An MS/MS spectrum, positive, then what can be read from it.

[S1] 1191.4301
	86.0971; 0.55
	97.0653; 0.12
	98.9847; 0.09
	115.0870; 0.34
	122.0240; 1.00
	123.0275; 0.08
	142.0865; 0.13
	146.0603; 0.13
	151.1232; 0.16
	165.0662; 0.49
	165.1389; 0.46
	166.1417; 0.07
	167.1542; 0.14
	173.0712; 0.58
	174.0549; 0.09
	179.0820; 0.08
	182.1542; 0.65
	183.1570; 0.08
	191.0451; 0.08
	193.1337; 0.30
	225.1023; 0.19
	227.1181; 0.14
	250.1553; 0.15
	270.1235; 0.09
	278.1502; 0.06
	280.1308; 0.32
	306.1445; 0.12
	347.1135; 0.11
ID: Low-mass fragments fit 165.1389 C10H17N2+, 151.1232 C9H15N2+, 115.0870 C5H11N2O+, 97.0653 C6H9O+, 86.0971 C5H12N+. Often a marker: 86.0971 (leucine or isoleucine immonium); isomers are possible. RT 869 s.

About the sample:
Sample origin: Theonella swinhoei
Instrument: Q Exactive
Preparation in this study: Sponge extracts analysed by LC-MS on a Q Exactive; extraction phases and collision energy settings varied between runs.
Data set: Theonella swinhoei (white chemotype)
